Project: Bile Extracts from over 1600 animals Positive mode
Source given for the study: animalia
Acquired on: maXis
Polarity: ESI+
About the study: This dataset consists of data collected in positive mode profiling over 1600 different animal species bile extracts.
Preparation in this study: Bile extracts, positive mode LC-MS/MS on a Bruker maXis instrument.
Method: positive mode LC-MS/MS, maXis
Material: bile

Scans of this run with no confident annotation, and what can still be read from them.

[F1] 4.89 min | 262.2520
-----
262.251   999 <C18H32N+ (precursor)>
260.234   30
247.225   25
223.213   11
209.205   16
195.188   58
193.179   124
192.173   868 <C13H22N+ (loss of C5H10)>
190.161   19
190.132   12
186.093   11
178.157   12
177.156   40
176.144   14
175.137   13
150.123   13
148.118   11
139.124   20
139.103   13
136.111   21
135.101   27
112.095   11
-----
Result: Ion formula probably C18H32N+. This ion alone may not settle the call.

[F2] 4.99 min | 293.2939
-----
293.294   999 <C19H37N2+ (precursor)>
291.283   25
237.225   13
235.219   13
226.157   30
225.226   11
225.146   56
224.220   73
224.143   370
223.216   439 <C14H27N2+ (loss of C5H10)>
223.124   10
221.205   29
209.117   35
208.111   25
180.162   33
167.151   15
154.137   24
153.138   261 <C9H17N2+>
140.139   12
137.058   16
124.099   14
110.080   11
-----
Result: C19H37N2+; most likely C19H37N2 as [M]+. No structure assigned.
Structure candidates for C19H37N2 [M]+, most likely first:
- 2-hexyl-1,3-dipentylimidazol-1-ium, CCCCCCc1n(CCCCC)cc[n+]1CCCCC, p=0.46
- 1-octyl-3-pentyl-2-propylimidazol-3-ium, CCCCCCCCn1cc[n+](CCCCC)c1CCC, p=0.04
- not listed, p=0.50

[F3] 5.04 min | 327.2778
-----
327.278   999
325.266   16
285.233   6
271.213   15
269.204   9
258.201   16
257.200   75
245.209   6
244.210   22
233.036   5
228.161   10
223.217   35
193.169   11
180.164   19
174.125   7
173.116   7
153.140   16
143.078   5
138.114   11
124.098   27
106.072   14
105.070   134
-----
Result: Tentative formulas, best first: C22H35N2+ 0.51. Assuming C22H35N2+: assigned ions: 285.233 C19H29N2+, 257.200 C17H25N2+, 223.217 C14H27N2+, 193.169 C12H21N2+, 105.070 C8H9+.

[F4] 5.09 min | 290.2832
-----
290.282   999 <C20H36N+ (precursor)>
288.272   16
261.238   12
248.231   16
237.218   15
235.219   18
223.214   226
222.215   11
222.170   10
221.206   106
220.206   679 <C15H26N+ (loss of C5H10)>
204.166   12
180.164   14
177.154   21
176.144   35 <C12H18N+>
167.156   11
163.132   26
162.126   27 <C11H16N+>
153.138   60
149.119   20
124.098   16
123.088   10
-----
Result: Ion formula probably C20H36N+.

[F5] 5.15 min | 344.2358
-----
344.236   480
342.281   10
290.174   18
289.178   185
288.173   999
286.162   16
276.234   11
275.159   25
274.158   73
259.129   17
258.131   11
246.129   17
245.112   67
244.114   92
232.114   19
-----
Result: Tentative formulas, best first: C25H30N+ 0.84. Assuming C25H30N+: assigned ions: 288.173 C21H22N+, 274.158 C20H20N+, 244.114 C18H14N+. Precursor loses C4H8 to 288.173.

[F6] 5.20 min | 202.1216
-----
202.121   960 <C13H16NO+ (precursor)>
187.100   97
185.091   70
175.095   208
174.091   999 <C11H12NO+ (loss of C2H4)>
173.084   329
172.080   99
159.109   72
159.069   107
158.099   79
157.098   158
146.100   169
144.078   201
143.079   82
142.075   222
130.063   147
129.068   322
128.061   119
117.069   75 <C9H9+ (loss of C4H7NO)>
105.056   116
104.049   889 <C7H6N+ (loss of C6H10O)>
96.046   186
-----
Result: C13H16NO+; most likely C13H15NO as [M+H]+. No structure assigned.

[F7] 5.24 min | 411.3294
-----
411.333   999 <C22H43N4O3+ (precursor)>
395.309   112
394.296   178
353.290   77 <C19H37N4O2+ (loss of C3H6O)>
352.290   231
318.242   83 <C20H32NO2+ (loss of C2H11N3O)>
308.300   120
307.280   86
286.156   87
229.143   79
219.216   83 <C10H27N4O+>
188.071   83 <C11H10NO2+>
175.120   445 <C6H15N4O2+>
175.081   81 <C5H11N4O3+>
158.092   996 <C6H12N3O2+>
141.068   98 <C11H9+>
135.117   105 <C10H15+>
116.069   356
115.088   191
112.086   285 <C5H10N3+>
105.069   91 <C8H9+>
95.087   106 <C7H11+>
-----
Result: Ion formula probably C22H43N4O3+.

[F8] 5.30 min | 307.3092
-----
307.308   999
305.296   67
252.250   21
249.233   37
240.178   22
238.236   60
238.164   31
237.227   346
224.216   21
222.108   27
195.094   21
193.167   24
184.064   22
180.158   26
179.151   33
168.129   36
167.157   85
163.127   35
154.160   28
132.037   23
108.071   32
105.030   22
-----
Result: Ion formula probably C20H39N2+. This ion alone may not settle the call.

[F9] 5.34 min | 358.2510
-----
358.251   503 <C26H32N+ (precursor)>
290.178   18
289.177   231
288.174   999 <C21H22N+ (loss of C5H10)>
246.125   15
245.119   50
244.111   106 <C18H14N+>
-----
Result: Ion formula probably C26H32N+.

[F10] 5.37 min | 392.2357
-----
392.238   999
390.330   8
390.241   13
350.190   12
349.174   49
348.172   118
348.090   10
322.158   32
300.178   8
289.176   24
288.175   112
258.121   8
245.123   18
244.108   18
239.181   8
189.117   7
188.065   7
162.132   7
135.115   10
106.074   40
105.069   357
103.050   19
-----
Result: Tentative formulas, best first: C21H34N3O2S+ 0.08.

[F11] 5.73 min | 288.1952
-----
268.281   46
218.119   53 <C13H16NO2+ (loss of C5H10)>
202.095   114
201.091   891 <C13H13O2+ (loss of C5H13N)>
200.108   48 <C13H14NO+ (loss of C5H12O)>
186.108   37
184.075   50
183.123   41
180.086   46
174.097   85
173.096   999 <C12H13O+>
158.068   49
155.072   44
145.101   180 <C11H13+>
143.090   52
142.075   72
138.058   37
131.081   56
129.072   79
128.061   46
119.076   41
105.074   44
-----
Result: Ion formula probably C18H26NO2+.

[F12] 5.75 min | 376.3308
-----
376.332   486 <C23H42N3O+ (precursor)>
344.315   21
333.171   28
320.238   20
313.246   24
312.260   90
306.207   25
291.144   23
266.250   23
221.153   20
201.090   74
173.098   74
149.030   19
113.089   116
112.086   999 <C5H10N3+>
109.100   24
106.072   19
105.067   22
96.066   124
95.089   19
95.059   860 <C5H7N2+>
95.027   34
-----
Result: C23H42N3O+; most likely C23H41N3O as [M+H]+. No structure assigned. Class: Fatty Acyls. A better scan would help confirm this.

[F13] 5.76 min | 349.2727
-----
347.344   181
332.266   210
331.262   733 <C22H35O2+ (loss of H2O)>
303.266   999 <C21H35O+ (loss of CH2O2)>
280.211   150
191.142   382 <C13H19O+>
179.139   320
175.152   142
163.145   220
161.136   124
159.117   117 <C12H15+>
149.136   127
149.098   265
147.112   144
137.096   144 <C9H13O+>
135.078   147
123.080   137 <C8H11O+>
121.101   245 <C9H13+>
119.084   113
109.100   162 <C8H13+>
107.083   215
95.085   148 <C7H11+>
-----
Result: Ion formula C22H37O3+; adduct and structure open. A better scan would help confirm this.
Structure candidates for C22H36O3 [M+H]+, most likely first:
- 10-(4-octylfuran-3-yl)dec-8-enoic acid, CCCCCCCCc1cocc1CC=CCCCCCCC(=O)O, p=0.09
- 12,15-Epoxy-13,14-dimethyleicosa-10,12,14-trienoic acid, CCCCCc1oc(C=CCCCCCCCCC(=O)O)c(C)c1C, p=0.06
- 20-(oxiren-2-yl)icosa-17,19-dienoic acid, O=C(O)CCCCCCCCCCCCCCCC=CC=CC1=CO1, p=0.03
- CC(CCCCCC1C(=O)CCC1C=CCC1CCCCC1)C(=O)O, p=0.03
- CC=CCCCC=CC1CCC(=O)C1CCCCCC(C)(C)C(=O)O, p=0.03
- not listed, p=0.76

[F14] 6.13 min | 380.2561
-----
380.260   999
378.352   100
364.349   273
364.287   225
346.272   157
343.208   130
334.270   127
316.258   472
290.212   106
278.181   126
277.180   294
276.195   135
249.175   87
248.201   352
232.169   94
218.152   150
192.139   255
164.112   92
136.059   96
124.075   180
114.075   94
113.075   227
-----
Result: Tentative formulas, best first: C18H39NO5P+ 0.17.

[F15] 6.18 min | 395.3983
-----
395.400   999 <C25H51N2O+ (precursor)>
393.258   71
393.213   53
379.377   85
378.370   560 <C25H48NO+ (loss of NH3)>
327.280   59
321.304   59
294.266   55
293.269   97
219.193   47
204.153   53
198.221   52 <C13H28N+>
179.167   47
167.082   49
140.976   51
137.132   79 <C10H17+>
131.984   49
130.048   77
123.091   64 <C7H11N2+>
121.061   56
111.123   57
103.119   57
-----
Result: C25H51N2O+; most likely C25H50N2O as [M+H]+. No structure assigned.

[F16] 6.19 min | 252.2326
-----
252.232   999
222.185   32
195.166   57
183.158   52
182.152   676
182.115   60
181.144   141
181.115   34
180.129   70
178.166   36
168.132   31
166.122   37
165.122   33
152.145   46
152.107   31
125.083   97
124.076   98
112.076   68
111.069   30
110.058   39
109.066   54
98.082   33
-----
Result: Ion formula probably C16H30NO+. A better scan would help confirm this.

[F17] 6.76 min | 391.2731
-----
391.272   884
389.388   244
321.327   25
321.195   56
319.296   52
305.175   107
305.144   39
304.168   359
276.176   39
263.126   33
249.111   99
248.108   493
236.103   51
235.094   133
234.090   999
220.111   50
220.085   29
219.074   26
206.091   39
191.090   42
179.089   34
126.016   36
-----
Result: Tentative formulas, best first: C26H35N2O+ 0.50. The first would be C26H34N2O as [M+H]+. Assuming C26H35N2O+: fragment formulas: 321.195 C21H25N2O+, 304.168 C21H22NO+, 248.108 C17H14NO+, 234.090 C16H12NO+, 220.111 C16H14N+.

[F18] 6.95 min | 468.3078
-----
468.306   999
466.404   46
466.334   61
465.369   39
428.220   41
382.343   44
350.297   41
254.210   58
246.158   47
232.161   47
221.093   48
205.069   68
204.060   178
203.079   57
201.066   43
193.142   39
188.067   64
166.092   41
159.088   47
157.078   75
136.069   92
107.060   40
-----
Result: Ion formula C27H43NNaO4+; adduct and structure open. This ion alone may not settle the call.

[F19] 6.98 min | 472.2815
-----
472.279   999 <C29H39NNaO3+ (precursor)>
470.382   45
470.297   138
470.259   80
469.444   34
440.345   34
351.254   27
325.216   84
306.213   57
221.086   27
204.098   25 <C10H15NNaO2+>
190.080   27
189.061   29
188.067   453 <C9H11NNaO2+>
188.016   36
184.071   26
159.090   41
157.078   46
154.125   37
142.059   40
106.073   32
105.072   30
-----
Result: A weak lead: FA 20:5 amide of phenylalanine, C29H39NO3, [M+Na]+. This ion alone may not settle the call.

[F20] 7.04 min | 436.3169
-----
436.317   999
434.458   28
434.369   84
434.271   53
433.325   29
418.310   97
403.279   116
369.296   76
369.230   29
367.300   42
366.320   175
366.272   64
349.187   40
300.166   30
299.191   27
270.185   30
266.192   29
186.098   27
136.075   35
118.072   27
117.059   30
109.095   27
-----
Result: Tentative formulas, best first: C24H42N3O4+ 0.31. Precursor loses H2O to 418.310.

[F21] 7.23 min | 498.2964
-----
498.293   999 <C31H41NNaO3+ (precursor)>
496.438   33
495.313   25
480.287   41 <C31H39NNaO2+ (loss of H2O)>
352.245   51
352.219   24
351.216   87
332.242   30
215.079   53
190.153   26
188.066   336
169.077   24
149.127   24
142.064   53
141.974   24
141.066   36
140.069   660
132.093   26
111.114   24
103.082   30
96.062   25
95.023   26
-----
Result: A weak lead: FA 22:6 amide of phenylalanine, C31H41NO3, [M+Na]+. This ion alone may not settle the call.

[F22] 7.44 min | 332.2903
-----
332.291   383 <C22H38NO+ (precursor)>
275.200   91
217.191   95
203.177   112 <C15H23+>
183.117   87
173.135   88
171.124   90
163.144   98
161.092   119
159.114   189
147.116   224 <C11H15+>
146.105   93
145.100   165 <C11H13+>
133.103   213
131.087   217 <C10H11+>
122.098   113 <C8H12N+>
121.100   175 <C9H13+>
119.085   144 <C9H11+>
117.066   104
107.081   98
105.068   999 <C8H9+>
95.083   79
-----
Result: C22H38NO+; most likely C22H37NO as [M+H]+. No structure assigned. A better scan would help confirm this.
